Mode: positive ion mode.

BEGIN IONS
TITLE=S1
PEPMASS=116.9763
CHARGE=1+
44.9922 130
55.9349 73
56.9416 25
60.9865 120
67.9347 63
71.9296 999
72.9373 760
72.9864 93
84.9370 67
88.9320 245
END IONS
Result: Reads as inorganic or metal-containing ion.

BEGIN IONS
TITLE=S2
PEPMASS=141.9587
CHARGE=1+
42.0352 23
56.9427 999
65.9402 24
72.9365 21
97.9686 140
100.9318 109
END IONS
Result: Reads as inorganic or metal-containing ion.

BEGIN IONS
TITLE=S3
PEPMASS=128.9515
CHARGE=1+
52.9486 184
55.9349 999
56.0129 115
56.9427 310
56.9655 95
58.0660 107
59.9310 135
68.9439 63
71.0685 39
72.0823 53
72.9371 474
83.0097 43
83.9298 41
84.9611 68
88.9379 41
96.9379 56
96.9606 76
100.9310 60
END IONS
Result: Reads as inorganic or metal-containing ion.

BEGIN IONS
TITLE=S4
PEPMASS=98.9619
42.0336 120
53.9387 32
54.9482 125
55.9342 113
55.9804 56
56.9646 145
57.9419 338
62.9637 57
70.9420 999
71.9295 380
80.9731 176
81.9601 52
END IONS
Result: Reads as inorganic or metal-containing ion.

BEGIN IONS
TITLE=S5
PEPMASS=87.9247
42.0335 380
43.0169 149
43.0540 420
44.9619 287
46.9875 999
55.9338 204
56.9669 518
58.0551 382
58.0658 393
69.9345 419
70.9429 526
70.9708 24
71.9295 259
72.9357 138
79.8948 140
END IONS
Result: Reads as inorganic or metal-containing ion.

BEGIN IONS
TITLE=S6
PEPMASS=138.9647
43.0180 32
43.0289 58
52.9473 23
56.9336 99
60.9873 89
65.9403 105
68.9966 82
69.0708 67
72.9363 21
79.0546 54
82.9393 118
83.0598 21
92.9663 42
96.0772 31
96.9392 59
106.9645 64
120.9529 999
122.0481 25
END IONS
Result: Reads as inorganic or metal-containing ion.

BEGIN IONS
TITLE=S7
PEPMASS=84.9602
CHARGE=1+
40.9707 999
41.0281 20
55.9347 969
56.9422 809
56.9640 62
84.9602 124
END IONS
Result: Reads as inorganic or metal-containing ion.

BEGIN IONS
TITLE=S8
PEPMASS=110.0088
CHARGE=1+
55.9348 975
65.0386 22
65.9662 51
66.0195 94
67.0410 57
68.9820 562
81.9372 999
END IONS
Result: Reads as inorganic or metal-containing ion.

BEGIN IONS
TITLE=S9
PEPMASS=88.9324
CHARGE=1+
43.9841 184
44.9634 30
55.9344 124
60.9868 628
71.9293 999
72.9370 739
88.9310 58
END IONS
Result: Reads as inorganic or metal-containing ion.

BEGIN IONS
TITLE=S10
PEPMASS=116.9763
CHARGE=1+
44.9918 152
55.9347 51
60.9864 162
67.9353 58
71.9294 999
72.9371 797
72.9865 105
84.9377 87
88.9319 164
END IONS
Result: Reads as inorganic or metal-containing ion.

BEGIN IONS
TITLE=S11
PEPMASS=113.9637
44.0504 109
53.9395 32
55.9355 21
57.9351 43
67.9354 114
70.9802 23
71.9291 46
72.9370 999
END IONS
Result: Reads as inorganic or metal-containing ion.

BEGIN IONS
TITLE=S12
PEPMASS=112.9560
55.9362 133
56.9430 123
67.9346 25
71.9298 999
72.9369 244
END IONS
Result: Reads as inorganic or metal-containing ion.

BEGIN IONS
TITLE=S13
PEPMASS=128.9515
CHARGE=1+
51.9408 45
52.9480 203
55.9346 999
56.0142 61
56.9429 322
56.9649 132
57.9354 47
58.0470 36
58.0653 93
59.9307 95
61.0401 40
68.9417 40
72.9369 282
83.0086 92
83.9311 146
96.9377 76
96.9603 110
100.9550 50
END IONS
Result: Reads as inorganic or metal-containing ion.

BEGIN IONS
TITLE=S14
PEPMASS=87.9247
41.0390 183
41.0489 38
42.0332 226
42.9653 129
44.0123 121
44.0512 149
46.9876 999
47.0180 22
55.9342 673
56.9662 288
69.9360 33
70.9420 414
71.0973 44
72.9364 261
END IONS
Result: Reads as inorganic or metal-containing ion.

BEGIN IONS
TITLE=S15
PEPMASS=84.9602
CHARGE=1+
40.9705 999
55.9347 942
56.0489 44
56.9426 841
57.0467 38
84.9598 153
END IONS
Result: Reads as inorganic or metal-containing ion.

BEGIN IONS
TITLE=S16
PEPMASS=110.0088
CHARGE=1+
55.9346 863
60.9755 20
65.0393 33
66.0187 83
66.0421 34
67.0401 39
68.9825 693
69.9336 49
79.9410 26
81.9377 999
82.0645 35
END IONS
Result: Reads as inorganic or metal-containing ion.

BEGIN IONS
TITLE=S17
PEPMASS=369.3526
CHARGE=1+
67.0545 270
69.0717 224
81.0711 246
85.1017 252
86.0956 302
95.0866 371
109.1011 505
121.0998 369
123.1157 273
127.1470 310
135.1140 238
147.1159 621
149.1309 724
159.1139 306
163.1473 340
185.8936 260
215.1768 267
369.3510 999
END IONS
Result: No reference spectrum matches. No confident formula. Small ions: 109.1011 C8H13+, 67.0545 C5H7+.

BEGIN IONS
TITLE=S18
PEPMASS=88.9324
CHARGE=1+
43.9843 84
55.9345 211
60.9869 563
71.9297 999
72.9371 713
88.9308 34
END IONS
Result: Reads as inorganic or metal-containing ion.

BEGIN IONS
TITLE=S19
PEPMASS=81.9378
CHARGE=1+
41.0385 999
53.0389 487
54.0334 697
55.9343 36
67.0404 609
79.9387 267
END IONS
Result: Reads as inorganic or metal-containing ion. This scan alone may not settle the call.

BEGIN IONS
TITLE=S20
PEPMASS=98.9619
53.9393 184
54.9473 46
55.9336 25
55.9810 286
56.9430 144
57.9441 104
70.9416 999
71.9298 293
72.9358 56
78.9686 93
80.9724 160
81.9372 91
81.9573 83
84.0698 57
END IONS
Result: Reads as inorganic or metal-containing ion.

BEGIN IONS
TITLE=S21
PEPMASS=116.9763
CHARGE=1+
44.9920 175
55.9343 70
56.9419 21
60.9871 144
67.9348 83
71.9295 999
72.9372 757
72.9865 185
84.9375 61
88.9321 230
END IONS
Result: Reads as inorganic or metal-containing ion.

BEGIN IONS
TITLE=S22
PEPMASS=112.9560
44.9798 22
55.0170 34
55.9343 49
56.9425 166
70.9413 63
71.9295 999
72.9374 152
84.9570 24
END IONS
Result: Reads as inorganic or metal-containing ion.

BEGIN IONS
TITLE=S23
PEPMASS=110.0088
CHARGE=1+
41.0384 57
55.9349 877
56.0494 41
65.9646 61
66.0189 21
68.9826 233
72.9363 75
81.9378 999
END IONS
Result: Reads as inorganic or metal-containing ion.

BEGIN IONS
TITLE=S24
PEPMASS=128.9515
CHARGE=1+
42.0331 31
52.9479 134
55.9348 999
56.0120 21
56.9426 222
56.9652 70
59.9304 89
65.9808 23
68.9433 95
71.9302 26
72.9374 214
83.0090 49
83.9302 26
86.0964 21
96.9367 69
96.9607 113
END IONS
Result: Reads as inorganic or metal-containing ion.

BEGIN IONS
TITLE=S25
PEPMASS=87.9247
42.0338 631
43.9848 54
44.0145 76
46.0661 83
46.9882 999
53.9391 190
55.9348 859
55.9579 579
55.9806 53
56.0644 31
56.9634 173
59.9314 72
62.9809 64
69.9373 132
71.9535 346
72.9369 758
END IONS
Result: Reads as inorganic or metal-containing ion.

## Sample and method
Organism or sample type: Homo sapiens
Mass spectrometer: 6545 Q-TOF LC/MS
Run details: dose: 50 uL injection
Data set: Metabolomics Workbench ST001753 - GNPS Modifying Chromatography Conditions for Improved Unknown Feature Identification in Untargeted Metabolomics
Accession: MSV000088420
